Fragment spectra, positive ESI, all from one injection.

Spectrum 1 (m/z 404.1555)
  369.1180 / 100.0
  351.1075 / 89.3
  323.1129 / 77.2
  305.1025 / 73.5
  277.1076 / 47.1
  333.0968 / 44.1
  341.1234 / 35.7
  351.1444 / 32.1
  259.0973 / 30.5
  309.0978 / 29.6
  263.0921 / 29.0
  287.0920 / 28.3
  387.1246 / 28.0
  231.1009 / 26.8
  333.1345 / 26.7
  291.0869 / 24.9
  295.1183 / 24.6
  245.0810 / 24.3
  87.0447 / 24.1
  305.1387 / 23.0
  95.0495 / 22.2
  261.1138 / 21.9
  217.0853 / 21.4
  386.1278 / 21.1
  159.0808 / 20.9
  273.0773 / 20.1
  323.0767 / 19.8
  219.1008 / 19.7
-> Likely formula C17H22O10 ([M+NH4]+, ion C17H26NO10+). Retention time: 188 s.

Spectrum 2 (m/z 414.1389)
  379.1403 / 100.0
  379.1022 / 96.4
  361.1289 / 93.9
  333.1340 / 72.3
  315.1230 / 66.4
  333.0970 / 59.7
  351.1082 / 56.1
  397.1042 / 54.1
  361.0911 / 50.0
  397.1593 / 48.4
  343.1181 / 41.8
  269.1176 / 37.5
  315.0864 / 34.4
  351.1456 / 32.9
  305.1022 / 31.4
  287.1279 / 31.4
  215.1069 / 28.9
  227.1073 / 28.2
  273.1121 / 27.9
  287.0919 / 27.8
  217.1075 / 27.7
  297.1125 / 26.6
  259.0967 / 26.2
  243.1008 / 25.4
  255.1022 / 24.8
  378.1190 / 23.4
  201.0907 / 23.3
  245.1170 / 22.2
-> Losses from the precursor: H2O + NH3 to 379.1022, 2 H2O to 378.1190. Composition C18H24NO10+; not identified further. Retention time: 194 s.

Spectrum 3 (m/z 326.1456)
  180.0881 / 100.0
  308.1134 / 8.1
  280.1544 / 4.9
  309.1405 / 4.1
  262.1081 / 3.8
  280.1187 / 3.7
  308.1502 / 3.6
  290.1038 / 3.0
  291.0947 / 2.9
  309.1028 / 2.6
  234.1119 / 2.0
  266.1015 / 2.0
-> Losses from the precursor: C6H10O4 to 180.0881. No confident formula. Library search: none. Retention time: 182 s.

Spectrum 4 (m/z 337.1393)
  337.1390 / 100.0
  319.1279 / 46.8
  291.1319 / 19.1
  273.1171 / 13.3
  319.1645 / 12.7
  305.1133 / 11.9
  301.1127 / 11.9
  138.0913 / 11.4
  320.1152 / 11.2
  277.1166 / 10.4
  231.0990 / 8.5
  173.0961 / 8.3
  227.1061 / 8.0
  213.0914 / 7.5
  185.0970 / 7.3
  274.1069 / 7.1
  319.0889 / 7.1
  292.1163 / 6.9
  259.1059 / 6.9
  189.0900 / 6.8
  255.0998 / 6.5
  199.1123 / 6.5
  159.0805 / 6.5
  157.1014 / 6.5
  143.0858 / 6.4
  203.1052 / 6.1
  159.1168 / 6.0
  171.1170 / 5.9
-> Losses from the precursor: CH4O to 305.1133. Composition C16H21N2O6+; not identified further. This scan alone may not settle the call. Retention time: 184 s.

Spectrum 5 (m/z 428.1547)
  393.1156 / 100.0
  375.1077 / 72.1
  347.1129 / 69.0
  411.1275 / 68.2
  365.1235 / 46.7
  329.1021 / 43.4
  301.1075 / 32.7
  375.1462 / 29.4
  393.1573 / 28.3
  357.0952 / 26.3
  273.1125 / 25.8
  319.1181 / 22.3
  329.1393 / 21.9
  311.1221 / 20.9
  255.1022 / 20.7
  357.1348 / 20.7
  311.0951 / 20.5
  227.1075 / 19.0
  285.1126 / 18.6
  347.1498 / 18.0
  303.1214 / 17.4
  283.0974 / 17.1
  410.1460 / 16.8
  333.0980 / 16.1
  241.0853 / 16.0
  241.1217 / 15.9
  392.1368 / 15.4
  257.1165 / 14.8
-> Losses from the precursor: H2O to 410.1460. Composition C19H26NO10+; not identified further. Retention time: 183 s.

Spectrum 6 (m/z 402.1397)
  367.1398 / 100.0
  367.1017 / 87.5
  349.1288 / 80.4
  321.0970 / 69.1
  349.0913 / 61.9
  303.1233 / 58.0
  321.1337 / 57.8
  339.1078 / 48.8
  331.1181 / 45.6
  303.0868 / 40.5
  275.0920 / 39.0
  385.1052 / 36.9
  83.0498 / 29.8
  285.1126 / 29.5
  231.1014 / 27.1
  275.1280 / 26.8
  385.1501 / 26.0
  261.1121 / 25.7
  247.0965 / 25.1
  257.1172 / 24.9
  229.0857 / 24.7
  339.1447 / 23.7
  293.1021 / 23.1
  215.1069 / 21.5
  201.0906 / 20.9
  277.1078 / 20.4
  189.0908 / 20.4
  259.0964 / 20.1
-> Likely formula C17H20O10 ([M+NH4]+, ion C17H24NO10+). Retention time: 193 s.

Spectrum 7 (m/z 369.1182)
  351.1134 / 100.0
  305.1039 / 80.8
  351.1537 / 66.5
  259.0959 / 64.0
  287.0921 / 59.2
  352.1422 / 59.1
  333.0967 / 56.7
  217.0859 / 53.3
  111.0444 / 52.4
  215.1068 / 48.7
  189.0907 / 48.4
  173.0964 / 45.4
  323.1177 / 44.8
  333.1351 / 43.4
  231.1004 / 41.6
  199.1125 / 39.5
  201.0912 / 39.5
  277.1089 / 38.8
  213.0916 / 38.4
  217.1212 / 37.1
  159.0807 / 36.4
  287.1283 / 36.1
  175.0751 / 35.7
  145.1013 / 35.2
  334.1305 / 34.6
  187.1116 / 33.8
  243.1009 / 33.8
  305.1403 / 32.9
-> Losses from the precursor: CH2O2 + H2O to 305.1039. Best ion formula, uncertain: C17H21O9+. Retention time: 181 s.

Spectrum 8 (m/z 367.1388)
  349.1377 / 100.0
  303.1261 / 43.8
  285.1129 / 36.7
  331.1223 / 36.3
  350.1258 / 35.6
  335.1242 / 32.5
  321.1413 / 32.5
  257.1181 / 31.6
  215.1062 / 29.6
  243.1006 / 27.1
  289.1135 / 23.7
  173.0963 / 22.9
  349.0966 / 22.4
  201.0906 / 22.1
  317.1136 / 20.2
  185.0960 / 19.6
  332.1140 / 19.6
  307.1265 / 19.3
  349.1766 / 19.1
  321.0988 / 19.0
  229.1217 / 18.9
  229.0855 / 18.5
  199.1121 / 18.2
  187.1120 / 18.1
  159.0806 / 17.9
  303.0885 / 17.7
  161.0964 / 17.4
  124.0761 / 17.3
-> Losses from the precursor: C2H6O to 321.0988. Small ions: 173.0963 C12H13O+, 159.0806 C11H11O+, 124.0761 C7H10NO+. No confident formula. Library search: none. Retention time: 194 s.

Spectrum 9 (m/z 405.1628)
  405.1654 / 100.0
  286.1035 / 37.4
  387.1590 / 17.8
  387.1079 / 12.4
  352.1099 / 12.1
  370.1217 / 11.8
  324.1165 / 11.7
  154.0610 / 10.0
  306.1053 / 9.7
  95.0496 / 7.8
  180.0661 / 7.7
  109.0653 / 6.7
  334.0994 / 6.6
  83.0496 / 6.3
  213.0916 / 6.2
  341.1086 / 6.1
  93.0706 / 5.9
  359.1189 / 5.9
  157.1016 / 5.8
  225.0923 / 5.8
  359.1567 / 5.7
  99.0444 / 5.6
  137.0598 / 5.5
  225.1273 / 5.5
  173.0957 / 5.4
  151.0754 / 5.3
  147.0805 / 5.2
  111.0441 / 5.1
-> Small ions: 157.1016 C12H13+, 109.0653 C7H9O+, 95.0496 C6H7O+, 93.0706 C7H9+, 83.0496 C5H7O+. No confident formula. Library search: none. Retention time: 183 s.

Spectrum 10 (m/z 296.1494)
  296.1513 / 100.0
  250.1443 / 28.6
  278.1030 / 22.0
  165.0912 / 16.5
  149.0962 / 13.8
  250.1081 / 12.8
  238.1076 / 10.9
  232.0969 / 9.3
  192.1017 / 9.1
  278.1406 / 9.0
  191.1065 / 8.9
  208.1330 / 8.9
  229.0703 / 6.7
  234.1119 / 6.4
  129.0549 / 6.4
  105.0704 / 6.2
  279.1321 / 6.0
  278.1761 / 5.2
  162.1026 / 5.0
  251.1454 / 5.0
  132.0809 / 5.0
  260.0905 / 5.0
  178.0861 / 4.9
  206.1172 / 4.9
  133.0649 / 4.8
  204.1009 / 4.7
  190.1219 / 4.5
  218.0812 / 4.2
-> Losses from the precursor: H2O to 278.1406, CH2O2 to 250.1443, C2H6O to 250.1081. Likely formula C15H21NO5 ([M+H]+, ion C15H22NO5+). Retention time: 190 s.

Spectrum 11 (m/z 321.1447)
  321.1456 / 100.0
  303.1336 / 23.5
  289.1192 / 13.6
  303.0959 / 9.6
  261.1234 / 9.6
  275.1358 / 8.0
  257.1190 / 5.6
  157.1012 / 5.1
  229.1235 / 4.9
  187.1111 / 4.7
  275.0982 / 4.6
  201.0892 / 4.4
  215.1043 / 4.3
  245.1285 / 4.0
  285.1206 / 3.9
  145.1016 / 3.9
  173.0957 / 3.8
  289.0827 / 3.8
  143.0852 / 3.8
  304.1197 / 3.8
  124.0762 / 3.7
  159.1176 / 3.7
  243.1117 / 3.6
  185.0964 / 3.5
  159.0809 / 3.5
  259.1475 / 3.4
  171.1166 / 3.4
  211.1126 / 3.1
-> Losses from the precursor: NH3 to 304.1197, CH4O to 289.1192, C2H4O2 to 261.1234. Composition C16H21N2O5+; not identified further. Retention time: 188 s.

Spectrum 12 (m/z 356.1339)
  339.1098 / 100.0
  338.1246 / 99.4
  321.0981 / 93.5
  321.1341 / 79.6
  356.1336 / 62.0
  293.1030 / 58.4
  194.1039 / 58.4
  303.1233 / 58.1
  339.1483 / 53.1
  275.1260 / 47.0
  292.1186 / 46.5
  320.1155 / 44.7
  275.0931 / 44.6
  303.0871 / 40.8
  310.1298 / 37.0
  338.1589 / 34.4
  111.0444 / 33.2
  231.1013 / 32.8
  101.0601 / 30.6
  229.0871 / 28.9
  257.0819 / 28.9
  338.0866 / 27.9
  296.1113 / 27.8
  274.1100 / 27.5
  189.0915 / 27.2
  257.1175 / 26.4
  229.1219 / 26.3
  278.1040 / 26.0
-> Losses from the precursor: H2O to 338.1246, H2O + NH3 to 321.0981, CH2O2 to 310.1298, CH2O2 + H2O to 292.1186. Best ion formula, uncertain: C16H22NO8+. Retention time: 185 s.

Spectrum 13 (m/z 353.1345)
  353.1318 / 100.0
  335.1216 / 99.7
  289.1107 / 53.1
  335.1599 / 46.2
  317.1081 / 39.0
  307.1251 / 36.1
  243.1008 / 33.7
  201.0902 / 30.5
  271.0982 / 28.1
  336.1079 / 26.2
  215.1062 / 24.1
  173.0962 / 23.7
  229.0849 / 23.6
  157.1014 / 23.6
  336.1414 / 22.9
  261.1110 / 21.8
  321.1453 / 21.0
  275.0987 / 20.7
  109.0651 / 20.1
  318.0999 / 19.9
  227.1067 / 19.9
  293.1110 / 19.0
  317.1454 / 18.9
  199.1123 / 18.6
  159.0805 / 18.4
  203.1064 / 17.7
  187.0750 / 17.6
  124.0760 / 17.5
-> Losses from the precursor: NH3 to 336.1079. Best ion formula, uncertain: C16H21N2O7+. This scan alone may not settle the call. Retention time: 187 s.

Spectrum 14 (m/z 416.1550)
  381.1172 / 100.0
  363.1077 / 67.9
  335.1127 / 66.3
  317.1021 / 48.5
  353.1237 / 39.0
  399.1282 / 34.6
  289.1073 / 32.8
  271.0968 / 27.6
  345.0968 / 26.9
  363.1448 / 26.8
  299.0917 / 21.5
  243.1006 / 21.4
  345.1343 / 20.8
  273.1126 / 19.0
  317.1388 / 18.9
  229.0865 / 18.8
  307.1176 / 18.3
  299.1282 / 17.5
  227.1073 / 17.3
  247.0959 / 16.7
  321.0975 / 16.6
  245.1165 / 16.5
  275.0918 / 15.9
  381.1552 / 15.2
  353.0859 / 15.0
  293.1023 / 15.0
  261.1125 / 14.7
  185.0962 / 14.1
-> Likely formula C18H22O10 ([M+NH4]+, ion C18H26NO10+). Retention time: 181 s.

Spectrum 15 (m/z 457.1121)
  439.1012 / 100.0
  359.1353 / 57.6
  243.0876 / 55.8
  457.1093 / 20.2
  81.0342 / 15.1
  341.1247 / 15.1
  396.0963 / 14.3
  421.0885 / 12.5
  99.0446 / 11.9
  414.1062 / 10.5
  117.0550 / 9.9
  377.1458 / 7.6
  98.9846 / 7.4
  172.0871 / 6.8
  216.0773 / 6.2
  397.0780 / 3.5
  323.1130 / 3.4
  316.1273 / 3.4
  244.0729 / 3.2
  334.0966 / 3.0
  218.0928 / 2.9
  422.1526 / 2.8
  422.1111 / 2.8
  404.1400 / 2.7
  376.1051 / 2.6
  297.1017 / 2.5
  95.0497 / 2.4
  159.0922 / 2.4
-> Losses from the precursor: H3PO4 to 359.1353. Likely flavin mononucleotide, Cc1cc2nc3c(O)nc(=O)nc-3n(CC(O)C(O)C(O)COP(=O)(O)O)c2cc1C (C17H21N4O9P, [M+H]+). Class: Pteridines and derivatives. Retention time: 194 s.
Chance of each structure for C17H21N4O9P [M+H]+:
  0.87 flavin mononucleotide, Cc1cc2nc3c(O)nc(=O)nc-3n(CC(O)C(O)C(O)COP(=O)(O)O)c2cc1C
  0.03 Cc1cc2nc3c(=O)[nH]c(=O)nc-3n(CC(O)C(OP(=O)(O)O)C(O)CO)c2cc1C
  0.10 none of these

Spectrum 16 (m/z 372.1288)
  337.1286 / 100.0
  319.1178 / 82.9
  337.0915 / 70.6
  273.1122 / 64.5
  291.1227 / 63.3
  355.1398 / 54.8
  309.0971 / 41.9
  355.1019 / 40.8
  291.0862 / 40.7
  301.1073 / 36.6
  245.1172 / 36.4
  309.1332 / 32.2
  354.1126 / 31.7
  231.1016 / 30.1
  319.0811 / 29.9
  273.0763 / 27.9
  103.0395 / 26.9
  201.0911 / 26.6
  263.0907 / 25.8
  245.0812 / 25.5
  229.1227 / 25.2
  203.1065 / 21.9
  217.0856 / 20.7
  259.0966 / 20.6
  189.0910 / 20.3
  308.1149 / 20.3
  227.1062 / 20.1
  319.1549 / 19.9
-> Composition C16H22NO9+; not identified further. Retention time: 191 s.

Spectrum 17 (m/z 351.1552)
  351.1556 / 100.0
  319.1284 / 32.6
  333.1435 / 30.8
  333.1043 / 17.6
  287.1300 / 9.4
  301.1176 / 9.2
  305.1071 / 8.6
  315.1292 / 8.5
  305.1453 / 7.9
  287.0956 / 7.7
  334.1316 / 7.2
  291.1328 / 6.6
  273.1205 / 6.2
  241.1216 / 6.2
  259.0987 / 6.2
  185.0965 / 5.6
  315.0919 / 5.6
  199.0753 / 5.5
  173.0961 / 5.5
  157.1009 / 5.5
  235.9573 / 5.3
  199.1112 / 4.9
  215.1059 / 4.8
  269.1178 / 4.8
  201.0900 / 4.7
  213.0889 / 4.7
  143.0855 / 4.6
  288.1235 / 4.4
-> Best ion formula, uncertain: C17H23N2O6+. Retention time: 180 s.

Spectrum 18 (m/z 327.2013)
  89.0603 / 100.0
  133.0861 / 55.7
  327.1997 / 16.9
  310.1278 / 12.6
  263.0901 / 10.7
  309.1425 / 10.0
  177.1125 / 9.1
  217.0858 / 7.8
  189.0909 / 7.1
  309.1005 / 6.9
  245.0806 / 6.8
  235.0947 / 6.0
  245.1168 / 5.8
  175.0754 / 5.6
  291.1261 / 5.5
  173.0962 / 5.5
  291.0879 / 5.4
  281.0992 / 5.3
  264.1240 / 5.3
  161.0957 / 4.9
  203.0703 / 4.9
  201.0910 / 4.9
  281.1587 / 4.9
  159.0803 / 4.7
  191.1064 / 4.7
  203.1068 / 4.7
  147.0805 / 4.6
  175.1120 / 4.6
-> Tentatively heptaethylene glycol, OCCOCCOCCOCCOCCOCCOCCO or a related isomer (C14H30O8, [M+H]+). Retention time: 196 s.
Chance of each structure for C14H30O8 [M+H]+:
  0.14 heptaethylene glycol, OCCOCCOCCOCCOCCOCCOCCO
  0.86 none of these

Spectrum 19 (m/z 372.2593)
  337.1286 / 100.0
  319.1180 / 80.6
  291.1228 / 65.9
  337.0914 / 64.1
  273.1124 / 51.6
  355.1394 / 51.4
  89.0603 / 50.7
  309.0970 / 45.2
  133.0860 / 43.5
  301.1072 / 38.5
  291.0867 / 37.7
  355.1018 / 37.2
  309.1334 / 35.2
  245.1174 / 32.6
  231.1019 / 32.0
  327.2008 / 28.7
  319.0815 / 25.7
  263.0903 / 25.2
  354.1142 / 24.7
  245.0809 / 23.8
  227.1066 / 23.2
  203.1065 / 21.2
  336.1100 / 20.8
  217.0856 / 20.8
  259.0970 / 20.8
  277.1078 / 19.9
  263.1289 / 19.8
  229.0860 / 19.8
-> Composition C16H38NO8+; not identified further. This scan alone may not settle the call. Some main peaks are unassigned, so the spectrum may be mixed. Retention time: 197 s.

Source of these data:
Source given for the study: environmental samples
Instrument: Q Exactive
Preparation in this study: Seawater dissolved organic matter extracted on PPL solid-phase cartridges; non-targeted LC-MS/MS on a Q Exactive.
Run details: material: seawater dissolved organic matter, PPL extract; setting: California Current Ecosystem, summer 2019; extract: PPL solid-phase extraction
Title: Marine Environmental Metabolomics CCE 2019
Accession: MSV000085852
